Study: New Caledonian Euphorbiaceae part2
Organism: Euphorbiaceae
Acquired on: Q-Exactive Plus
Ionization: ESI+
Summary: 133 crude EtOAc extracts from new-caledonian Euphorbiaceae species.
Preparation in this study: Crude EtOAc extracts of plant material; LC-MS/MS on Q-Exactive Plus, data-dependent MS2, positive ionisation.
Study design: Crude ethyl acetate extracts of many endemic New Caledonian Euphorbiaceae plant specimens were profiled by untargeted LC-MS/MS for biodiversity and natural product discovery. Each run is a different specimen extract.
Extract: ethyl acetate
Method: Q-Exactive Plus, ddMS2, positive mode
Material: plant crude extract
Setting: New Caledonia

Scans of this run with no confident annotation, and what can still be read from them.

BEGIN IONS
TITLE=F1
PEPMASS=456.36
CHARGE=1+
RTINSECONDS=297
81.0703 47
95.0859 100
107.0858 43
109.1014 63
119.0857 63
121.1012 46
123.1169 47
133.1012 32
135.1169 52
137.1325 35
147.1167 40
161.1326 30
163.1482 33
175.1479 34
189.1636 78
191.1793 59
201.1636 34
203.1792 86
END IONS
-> Low-mass fragments fit 163.1482 C12H19+, 161.1326 C12H17+, 147.1167 C11H15+, 137.1325 C10H17+, 135.1169 C10H15+, 133.1012 C10H13+, 123.1169 C9H15+, 121.1012 C9H13+, 119.0857 C9H11+, 109.1014 C8H13+, 107.0858 C8H11+, 95.0859 C7H11+, 81.0703 C6H9+.

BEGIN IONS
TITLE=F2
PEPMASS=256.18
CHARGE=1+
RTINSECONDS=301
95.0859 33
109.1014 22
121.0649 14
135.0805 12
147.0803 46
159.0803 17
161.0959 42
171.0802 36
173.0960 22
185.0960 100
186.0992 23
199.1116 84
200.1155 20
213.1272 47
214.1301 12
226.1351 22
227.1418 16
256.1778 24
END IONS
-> Low-mass fragments fit 109.1014 C8H13+, 95.0859 C7H11+.

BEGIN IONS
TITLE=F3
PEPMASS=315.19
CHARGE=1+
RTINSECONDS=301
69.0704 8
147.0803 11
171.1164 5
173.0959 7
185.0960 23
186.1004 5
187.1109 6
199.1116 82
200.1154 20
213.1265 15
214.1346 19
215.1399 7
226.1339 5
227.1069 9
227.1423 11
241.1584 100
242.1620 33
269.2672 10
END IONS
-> Reads as calcium adduct ion (CaC15H33NOS+).

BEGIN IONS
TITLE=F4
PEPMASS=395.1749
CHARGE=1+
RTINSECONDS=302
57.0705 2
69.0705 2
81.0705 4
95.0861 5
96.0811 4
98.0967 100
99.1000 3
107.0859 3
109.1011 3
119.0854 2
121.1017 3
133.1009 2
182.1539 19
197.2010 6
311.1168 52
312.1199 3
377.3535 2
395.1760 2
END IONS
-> Low-mass fragments fit 98.0967 C6H12N+, 95.0861 C7H11+.

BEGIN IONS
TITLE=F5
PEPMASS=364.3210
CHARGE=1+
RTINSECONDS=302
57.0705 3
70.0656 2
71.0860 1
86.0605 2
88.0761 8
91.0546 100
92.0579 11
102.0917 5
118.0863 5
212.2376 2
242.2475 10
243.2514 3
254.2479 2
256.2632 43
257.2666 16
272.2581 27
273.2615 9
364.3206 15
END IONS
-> Low-mass fragments fit 102.0917 C5H12NO+, 91.0546 C7H7+, 88.0761 C4H10NO+.

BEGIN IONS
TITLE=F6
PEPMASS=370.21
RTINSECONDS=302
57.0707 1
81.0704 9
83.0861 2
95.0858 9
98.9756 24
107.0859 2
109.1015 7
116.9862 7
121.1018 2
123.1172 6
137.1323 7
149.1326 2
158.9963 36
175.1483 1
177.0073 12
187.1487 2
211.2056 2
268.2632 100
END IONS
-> Low-mass fragments fit 137.1323 C10H17+, 123.1172 C9H15+, 109.1015 C8H13+, 95.0858 C7H11+, 81.0704 C6H9+.

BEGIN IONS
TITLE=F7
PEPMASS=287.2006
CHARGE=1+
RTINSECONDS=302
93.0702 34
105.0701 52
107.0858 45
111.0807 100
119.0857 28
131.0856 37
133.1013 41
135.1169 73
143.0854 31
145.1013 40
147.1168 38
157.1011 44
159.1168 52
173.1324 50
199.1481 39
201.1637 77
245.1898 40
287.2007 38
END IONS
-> Low-mass fragments fit 173.1324 C13H17+, 159.1168 C12H15+, 157.1011 C12H13+, 147.1168 C11H15+, 145.1013 C11H13+, 143.0854 C11H11+, 135.1169 C10H15+, 133.1013 C10H13+, 131.0856 C10H11+, 119.0857 C9H11+, 111.0807 C7H11O+, 107.0858 C8H11+, 105.0701 C8H9+, 93.0702 C7H9+.

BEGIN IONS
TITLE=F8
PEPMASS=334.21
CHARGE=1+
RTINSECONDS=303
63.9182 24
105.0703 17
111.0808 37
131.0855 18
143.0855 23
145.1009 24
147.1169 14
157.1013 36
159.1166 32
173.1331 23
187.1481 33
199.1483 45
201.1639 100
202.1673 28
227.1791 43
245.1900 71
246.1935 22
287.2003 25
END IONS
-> Low-mass fragments fit 147.1169 C11H15+, 131.0855 C10H11+, 111.0808 C7H11O+, 105.0703 C8H9+.
